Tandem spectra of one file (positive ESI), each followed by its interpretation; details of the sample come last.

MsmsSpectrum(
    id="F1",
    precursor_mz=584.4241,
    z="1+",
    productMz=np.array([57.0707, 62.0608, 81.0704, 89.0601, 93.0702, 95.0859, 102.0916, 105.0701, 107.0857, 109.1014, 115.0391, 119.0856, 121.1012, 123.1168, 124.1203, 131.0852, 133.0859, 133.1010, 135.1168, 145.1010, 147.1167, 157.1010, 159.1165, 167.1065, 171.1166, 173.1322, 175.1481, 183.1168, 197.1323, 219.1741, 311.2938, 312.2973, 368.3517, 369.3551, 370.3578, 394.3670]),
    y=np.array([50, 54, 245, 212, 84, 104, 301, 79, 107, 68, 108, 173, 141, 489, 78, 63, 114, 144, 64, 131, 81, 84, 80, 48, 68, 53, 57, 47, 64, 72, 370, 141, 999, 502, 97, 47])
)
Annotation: Fragments with one fitting formula: 173.1322 C13H17+, 171.1166 C13H15+, 159.1165 C12H15+, 157.1010 C12H13+, 147.1167 C11H15+, 145.1010 C11H13+, 135.1168 C10H15+, 133.1010 C10H13+, 133.0859 C6H13O3+, 131.0852 C10H11+, 123.1168 C9H15+, 121.1012 C9H13+, 119.0856 C9H11+, 115.0391 C5H7O3+, 109.1014 C8H13+, 107.0857 C8H11+, 105.0701 C8H9+, 102.0916 C5H12NO+, 95.0859 C7H11+, 93.0702 C7H9+, 89.0601 C4H9O2+, 81.0704 C6H9+. Retention time: 3402 s.

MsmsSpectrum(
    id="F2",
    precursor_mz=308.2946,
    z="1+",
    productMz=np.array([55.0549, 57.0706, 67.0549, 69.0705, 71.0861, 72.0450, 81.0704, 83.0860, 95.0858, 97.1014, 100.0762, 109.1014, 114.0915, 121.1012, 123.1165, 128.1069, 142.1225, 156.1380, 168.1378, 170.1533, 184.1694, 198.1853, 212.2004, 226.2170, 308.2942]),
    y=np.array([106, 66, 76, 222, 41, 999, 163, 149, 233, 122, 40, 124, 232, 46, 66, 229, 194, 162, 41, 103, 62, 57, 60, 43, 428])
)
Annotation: Tentatively the lipid FA 18:2 amide of dimethylamine (C20H37NO, [M+H]+). (p = 0.50). Retention time: 3403 s.
Peaks: 308.2942 = precursor; 226.2170 = C14H28NO+; 212.2004 = C13H26NO+; 198.1853 = C12H24NO+; 184.1694 = C11H22NO+; 170.1533 = C10H20NO+; 168.1378 = C10H18NO+; 156.1380 = C9H18NO+; 142.1225 = C8H16NO+; 128.1069 = C7H14NO+; 123.1165 = C9H15+; 121.1012 = C9H13+; 114.0915 = C6H12NO+; 109.1014 = C8H13+; 100.0762 = C5H10NO+; 97.1014 = C7H13+; 95.0858 = C7H11+; 83.0860 = C6H11+; 81.0704 = C6H9+; 72.0450 = C3H6NO+; 71.0861 = C5H11+; 69.0705 = C5H9+; 67.0549 = C5H7+; 57.0706 = C4H9+; 55.0549 = C4H7+

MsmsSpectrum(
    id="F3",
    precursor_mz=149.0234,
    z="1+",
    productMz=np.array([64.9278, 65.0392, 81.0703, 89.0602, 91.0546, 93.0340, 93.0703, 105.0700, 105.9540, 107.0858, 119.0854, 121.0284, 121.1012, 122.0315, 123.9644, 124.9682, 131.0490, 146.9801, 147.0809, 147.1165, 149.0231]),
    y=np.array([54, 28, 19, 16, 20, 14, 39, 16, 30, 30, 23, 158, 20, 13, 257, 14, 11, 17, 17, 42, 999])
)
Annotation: Tentative composition C8H5O3+. May be an in-source fragment. Retention time: 3403 s.

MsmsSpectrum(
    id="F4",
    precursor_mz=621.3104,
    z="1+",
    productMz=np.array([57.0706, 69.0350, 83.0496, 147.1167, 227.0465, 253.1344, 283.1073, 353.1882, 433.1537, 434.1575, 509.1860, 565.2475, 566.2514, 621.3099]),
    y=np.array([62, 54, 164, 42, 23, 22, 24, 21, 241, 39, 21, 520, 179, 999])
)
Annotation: Tentative composition C33H51O7P2+. The call may need more than this one scan. (p = 0.68). Retention time: 3404 s.
Peaks: 621.3099 = precursor; 565.2475 = C29H43O7P2+; 509.1860 = C25H35O7P2+; 433.1537 = C19H31O7P2+; 353.1882 = C19H30O4P+; 227.0465 = C10H12O4P+; 147.1167 = C11H15+; 83.0496 = C5H7O+; 57.0706 = C4H9+

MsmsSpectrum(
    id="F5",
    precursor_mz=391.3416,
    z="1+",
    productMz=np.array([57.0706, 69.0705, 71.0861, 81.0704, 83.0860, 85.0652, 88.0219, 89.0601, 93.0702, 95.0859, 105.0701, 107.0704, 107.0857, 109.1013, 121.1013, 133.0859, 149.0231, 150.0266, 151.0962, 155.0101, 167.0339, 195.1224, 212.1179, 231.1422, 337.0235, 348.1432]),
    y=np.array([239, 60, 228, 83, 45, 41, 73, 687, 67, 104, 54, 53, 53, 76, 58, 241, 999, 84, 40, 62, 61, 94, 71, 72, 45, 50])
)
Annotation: The ion is C22H47O5+. (p = 0.98). Retention time: 3405 s.
Peaks: 195.1224 = C8H19O5+; 151.0962 = C6H15O4+; 121.1013 = C9H13+; 109.1013 = C8H13+; 107.0857 = C8H11+; 107.0704 = C4H11O3+; 105.0701 = C8H9+; 95.0859 = C7H11+; 93.0702 = C7H9+; 85.0652 = C5H9O+; 83.0860 = C6H11+; 81.0704 = C6H9+; 71.0861 = C5H11+; 69.0705 = C5H9+; 57.0706 = C4H9+

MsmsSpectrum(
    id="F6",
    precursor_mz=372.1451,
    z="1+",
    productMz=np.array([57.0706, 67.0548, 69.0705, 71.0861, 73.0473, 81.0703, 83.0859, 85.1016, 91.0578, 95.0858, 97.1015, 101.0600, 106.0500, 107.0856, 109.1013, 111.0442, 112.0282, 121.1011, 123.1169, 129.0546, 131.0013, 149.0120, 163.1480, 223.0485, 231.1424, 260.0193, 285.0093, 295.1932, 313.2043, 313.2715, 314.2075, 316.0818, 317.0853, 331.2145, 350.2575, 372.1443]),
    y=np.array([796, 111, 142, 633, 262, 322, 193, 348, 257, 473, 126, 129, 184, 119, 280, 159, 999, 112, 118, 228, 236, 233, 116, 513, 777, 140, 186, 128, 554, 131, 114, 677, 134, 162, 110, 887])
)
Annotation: Losses from the precursor: C4H8 to 316.0818. Fragments with one fitting formula: 163.1480 C12H19+, 129.0546 C6H9O3+, 123.1169 C9H15+, 121.1011 C9H13+, 111.0442 C6H7O2+, 109.1013 C8H13+, 107.0856 C8H11+, 106.0500 C3H8NO3+, 101.0600 C5H9O2+, 97.1015 C7H13+, 95.0858 C7H11+, 85.1016 C6H13+, 83.0859 C6H11+, 81.0703 C6H9+, 71.0861 C5H11+. Retention time: 3407 s.

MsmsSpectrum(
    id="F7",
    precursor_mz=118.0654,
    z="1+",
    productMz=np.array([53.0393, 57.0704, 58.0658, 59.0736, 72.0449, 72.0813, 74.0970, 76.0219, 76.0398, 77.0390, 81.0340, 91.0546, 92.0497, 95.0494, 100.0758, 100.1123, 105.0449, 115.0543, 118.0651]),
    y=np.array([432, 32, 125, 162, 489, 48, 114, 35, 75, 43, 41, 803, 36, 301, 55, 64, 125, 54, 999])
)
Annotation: The ion is C8H8N+. Retention time: 3407 s.

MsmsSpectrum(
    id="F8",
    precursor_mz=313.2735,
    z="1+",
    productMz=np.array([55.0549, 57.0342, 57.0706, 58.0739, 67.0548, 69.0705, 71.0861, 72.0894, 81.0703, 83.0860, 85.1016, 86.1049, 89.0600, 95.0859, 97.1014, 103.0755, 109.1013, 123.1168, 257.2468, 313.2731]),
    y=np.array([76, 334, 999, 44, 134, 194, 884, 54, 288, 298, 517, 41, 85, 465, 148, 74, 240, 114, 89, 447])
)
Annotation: Likely the lipid MG 16:0 (C19H38O4, [M+H-H2O]+). (p = 0.88). Retention time: 3408 s.
Peaks: 313.2731 = precursor; 257.2468 = C16H33O2+; 123.1168 = C9H15+; 109.1013 = C8H13+; 103.0755 = C5H11O2+; 97.1014 = C7H13+; 95.0859 = C7H11+; 85.1016 = C6H13+; 83.0860 = C6H11+; 81.0703 = C6H9+; 71.0861 = C5H11+; 69.0705 = C5H9+; 67.0548 = C5H7+; 57.0706 = C4H9+; 57.0342 = C3H5O+; 55.0549 = C4H7+

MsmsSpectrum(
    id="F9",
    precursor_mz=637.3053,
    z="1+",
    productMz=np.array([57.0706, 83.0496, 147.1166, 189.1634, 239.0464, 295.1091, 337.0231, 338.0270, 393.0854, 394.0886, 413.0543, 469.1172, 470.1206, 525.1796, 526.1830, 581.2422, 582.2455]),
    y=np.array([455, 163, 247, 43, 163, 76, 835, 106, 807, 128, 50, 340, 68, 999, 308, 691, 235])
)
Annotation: Tentative composition C33H51O8P2+. (p = 0.58). Retention time: 3409 s.
Peaks: 581.2422 = C29H43O8P2+; 525.1796 = C25H35O8P2+; 469.1172 = C21H27O8P2+; 413.0543 = C17H19O8P2+; 337.0231 = C11H15O8P2+; 295.1091 = C15H20O4P+; 239.0464 = C11H12O4P+; 189.1634 = C14H21+; 147.1166 = C11H15+; 83.0496 = C5H7O+; 57.0706 = C4H9+
Candidates for C33H50O8P2 [M+H]+, with the chance of each: CC(C)(C)c1ccc(OP2(=O)OCC3(CO2)COP(=O)(Oc2ccc(C(C)(C)C)cc2C(C)(C)C)OC3)c(C(C)(C)C)c1 0.34; other 0.66

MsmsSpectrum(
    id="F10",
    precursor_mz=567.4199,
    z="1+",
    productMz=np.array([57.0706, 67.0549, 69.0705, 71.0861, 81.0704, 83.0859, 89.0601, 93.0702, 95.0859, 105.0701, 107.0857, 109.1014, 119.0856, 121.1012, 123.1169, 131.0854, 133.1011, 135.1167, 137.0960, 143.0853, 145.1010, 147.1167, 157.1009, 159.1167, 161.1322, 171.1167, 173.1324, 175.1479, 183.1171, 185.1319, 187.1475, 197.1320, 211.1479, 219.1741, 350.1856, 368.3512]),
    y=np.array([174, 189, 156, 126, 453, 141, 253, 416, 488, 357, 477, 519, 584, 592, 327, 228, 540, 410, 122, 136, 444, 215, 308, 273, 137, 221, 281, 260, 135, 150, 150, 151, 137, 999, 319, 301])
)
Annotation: Likely formula C40H54O2 ([M+H]+, ion C40H55O2+). Likely class: Prenol lipids. (p = 0.86). Retention time: 3410 s.
Peaks: 219.1741 = C15H23O+; 211.1479 = C16H19+; 197.1320 = C15H17+; 187.1475 = C14H19+; 185.1319 = C14H17+; 183.1171 = C14H15+; 175.1479 = C13H19+; 173.1324 = C13H17+; 171.1167 = C13H15+; 161.1322 = C12H17+; 159.1167 = C12H15+; 157.1009 = C12H13+; 147.1167 = C11H15+; 145.1010 = C11H13+; 143.0853 = C11H11+; 137.0960 = C9H13O+; 135.1167 = C10H15+; 133.1011 = C10H13+; 131.0854 = C10H11+; 123.1169 = C9H15+; 121.1012 = C9H13+; 119.0856 = C9H11+; 109.1014 = C8H13+; 107.0857 = C8H11+; 105.0701 = C8H9+; 95.0859 = C7H11+; 93.0702 = C7H9+; 83.0859 = C6H11+; 81.0704 = C6H9+; 71.0861 = C5H11+; 69.0705 = C5H9+; 67.0549 = C5H7+; 57.0706 = C4H9+

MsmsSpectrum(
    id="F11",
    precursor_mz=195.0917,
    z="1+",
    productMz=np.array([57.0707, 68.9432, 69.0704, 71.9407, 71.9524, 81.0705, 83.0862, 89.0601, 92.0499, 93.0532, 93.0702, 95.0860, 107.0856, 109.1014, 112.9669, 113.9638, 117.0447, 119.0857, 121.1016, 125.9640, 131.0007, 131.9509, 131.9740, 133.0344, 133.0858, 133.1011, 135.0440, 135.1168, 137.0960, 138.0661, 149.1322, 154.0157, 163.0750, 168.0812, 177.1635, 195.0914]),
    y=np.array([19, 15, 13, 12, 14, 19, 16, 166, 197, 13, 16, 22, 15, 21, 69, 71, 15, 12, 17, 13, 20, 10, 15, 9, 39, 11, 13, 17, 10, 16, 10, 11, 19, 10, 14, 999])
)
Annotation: Tentative composition C13H11N2+. May be an in-source fragment. Retention time: 3410 s.

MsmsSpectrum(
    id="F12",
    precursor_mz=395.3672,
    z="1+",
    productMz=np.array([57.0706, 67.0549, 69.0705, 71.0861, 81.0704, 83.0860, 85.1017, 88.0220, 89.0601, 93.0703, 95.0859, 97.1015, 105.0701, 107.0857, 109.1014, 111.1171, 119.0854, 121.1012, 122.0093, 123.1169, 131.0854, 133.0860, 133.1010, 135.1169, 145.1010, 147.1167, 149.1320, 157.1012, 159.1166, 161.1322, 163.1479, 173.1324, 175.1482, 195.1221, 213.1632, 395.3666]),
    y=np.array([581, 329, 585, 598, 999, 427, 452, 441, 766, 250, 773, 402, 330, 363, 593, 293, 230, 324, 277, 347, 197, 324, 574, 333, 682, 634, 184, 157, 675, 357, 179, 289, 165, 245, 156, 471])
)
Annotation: Likely formula C29H50O2 ([M+H-2H2O]+, ion C29H47+). Likely class: Steroids and steroid derivatives. (p = 0.84). Retention time: 3411 s.
Peaks: 395.3666 = precursor; 213.1632 = C16H21+; 175.1482 = C13H19+; 173.1324 = C13H17+; 163.1479 = C12H19+; 161.1322 = C12H17+; 159.1166 = C12H15+; 157.1012 = C12H13+; 149.1320 = C11H17+; 147.1167 = C11H15+; 145.1010 = C11H13+; 135.1169 = C10H15+; 133.1010 = C10H13+; 131.0854 = C10H11+; 123.1169 = C9H15+; 121.1012 = C9H13+; 119.0854 = C9H11+; 111.1171 = C8H15+; 109.1014 = C8H13+; 107.0857 = C8H11+; 105.0701 = C8H9+; 97.1015 = C7H13+; 95.0859 = C7H11+; 93.0703 = C7H9+; 85.1017 = C6H13+; 83.0860 = C6H11+; 81.0704 = C6H9+; 71.0861 = C5H11+; 69.0705 = C5H9+; 67.0549 = C5H7+; 57.0706 = C4H9+

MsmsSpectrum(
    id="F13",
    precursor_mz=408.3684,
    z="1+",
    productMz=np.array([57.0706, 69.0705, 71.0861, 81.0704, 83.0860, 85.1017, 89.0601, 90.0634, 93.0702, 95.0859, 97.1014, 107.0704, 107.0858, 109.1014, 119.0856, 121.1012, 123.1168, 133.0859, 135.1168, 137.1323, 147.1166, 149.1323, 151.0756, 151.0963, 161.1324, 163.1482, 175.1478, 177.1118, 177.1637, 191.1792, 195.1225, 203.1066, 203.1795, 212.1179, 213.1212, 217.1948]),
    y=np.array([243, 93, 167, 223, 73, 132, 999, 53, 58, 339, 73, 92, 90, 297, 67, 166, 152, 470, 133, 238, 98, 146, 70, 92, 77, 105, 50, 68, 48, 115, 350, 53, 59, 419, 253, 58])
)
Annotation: Tentatively 2-[2-[2-(2-tetradecoxyethoxy)ethoxy]ethoxy]ethanol, CCCCCCCCCCCCCCOCCOCCOCCOCCO or a related isomer (C22H46O5, [M+NH4]+). This scan alone may not settle the call. (p = 0.59). Retention time: 3411 s.
Peaks: 217.1948 = C16H25+; 203.1795 = C15H23+; 195.1225 = C8H19O5+; 191.1792 = C14H23+; 177.1637 = C13H21+; 175.1478 = C13H19+; 163.1482 = C12H19+; 161.1324 = C12H17+; 151.0963 = C6H15O4+; 149.1323 = C11H17+; 147.1166 = C11H15+; 137.1323 = C10H17+; 135.1168 = C10H15+; 123.1168 = C9H15+; 121.1012 = C9H13+; 119.0856 = C9H11+; 109.1014 = C8H13+; 107.0858 = C8H11+; 107.0704 = C4H11O3+; 97.1014 = C7H13+; 95.0859 = C7H11+; 93.0702 = C7H9+; 85.1017 = C6H13+; 83.0860 = C6H11+; 81.0704 = C6H9+; 71.0861 = C5H11+; 69.0705 = C5H9+; 57.0706 = C4H9+
Candidates for C22H46O5 [M+NH4]+, with the chance of each: 2-[2-[2-(2-tetradecoxyethoxy)ethoxy]ethoxy]ethanol, CCCCCCCCCCCCCCOCCOCCOCCOCCO 0.59; other 0.41

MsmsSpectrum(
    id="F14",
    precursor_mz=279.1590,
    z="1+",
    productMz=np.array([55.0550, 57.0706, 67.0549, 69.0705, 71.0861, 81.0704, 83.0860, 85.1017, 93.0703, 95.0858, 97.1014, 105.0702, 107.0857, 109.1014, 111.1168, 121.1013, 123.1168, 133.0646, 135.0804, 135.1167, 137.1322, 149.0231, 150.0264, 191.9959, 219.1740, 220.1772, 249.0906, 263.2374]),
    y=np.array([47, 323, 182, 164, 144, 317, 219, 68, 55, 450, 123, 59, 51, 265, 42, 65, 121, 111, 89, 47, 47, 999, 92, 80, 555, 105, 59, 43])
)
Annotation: Likely formula C16H22O4 ([M+H]+, ion C16H23O4+). (p = 0.95). Retention time: 3411 s.
Peaks: 149.0231 = C8H5O3+; 137.1322 = C10H17+; 135.1167 = C10H15+; 135.0804 = C9H11O+; 133.0646 = C9H9O+; 123.1168 = C9H15+; 121.1013 = C9H13+; 111.1168 = C8H15+; 109.1014 = C8H13+; 107.0857 = C8H11+; 105.0702 = C8H9+; 97.1014 = C7H13+; 95.0858 = C7H11+; 93.0703 = C7H9+; 85.1017 = C6H13+; 83.0860 = C6H11+; 81.0704 = C6H9+; 71.0861 = C5H11+; 69.0705 = C5H9+; 67.0549 = C5H7+; 57.0706 = C4H9+; 55.0550 = C4H7+
Candidates for C16H22O4 [M+H]+, with the chance of each: Dibutyl phthalate, CCCCOC(=O)c1ccccc1C(=O)OCCCC 0.30; Diisobutyl phthalate, CC(C)COC(=O)c1ccccc1C(=O)OCC(C)C 0.06; other 0.64

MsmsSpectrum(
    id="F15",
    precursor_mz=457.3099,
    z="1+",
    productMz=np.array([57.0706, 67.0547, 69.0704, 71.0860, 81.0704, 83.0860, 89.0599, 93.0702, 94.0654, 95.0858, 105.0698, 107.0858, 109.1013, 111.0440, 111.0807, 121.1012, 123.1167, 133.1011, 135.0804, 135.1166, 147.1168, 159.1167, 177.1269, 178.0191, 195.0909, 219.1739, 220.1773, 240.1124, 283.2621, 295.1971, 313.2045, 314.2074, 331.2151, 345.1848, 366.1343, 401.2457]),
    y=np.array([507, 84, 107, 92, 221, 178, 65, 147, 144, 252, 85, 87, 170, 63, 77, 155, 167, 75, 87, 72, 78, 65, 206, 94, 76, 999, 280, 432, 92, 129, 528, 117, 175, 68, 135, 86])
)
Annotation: Fragments with one fitting formula: 159.1167 C12H15+, 147.1168 C11H15+, 135.1166 C10H15+, 135.0804 C9H11O+, 133.1011 C10H13+, 123.1167 C9H15+, 121.1012 C9H13+, 111.0807 C7H11O+, 111.0440 C6H7O2+, 109.1013 C8H13+, 107.0858 C8H11+, 105.0698 C8H9+, 95.0858 C7H11+, 94.0654 C6H8N+, 93.0702 C7H9+, 89.0599 C4H9O2+, 83.0860 C6H11+, 81.0704 C6H9+, 71.0860 C5H11+, 69.0704 C5H9+, 67.0547 C5H7+. Retention time: 3412 s.

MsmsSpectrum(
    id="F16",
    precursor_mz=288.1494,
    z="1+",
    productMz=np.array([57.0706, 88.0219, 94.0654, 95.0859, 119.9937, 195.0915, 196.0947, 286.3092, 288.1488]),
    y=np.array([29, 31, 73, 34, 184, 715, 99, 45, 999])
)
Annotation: Tentatively Triphenylguanidine, c1ccc(N=C(Nc2ccccc2)Nc2ccccc2)cc1 or a related isomer (C19H17N3, [M+H]+). (p = 0.55). Retention time: 3412 s.
Peaks: 288.1488 = precursor; 195.0915 = C13H11N2+; 95.0859 = C7H11+; 94.0654 = C6H8N+; 57.0706 = C4H9+
Candidates for C19H17N3 [M+H]+, with the chance of each: Triphenylguanidine, c1ccc(N=C(Nc2ccccc2)Nc2ccccc2)cc1 0.45; C.I. Basic Red 9, N=C1C=CC(=C(c2ccc(N)cc2)c2ccc(N)cc2)C=C1 0.03; other 0.52

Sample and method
Organism: Nelumbo nucifera
Mass spectrometer: Q Exactive
Study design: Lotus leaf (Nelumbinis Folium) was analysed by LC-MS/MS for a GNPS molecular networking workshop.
Run details: material: leaf; method: Q Exactive
Title: Workshop molecular network
Accession: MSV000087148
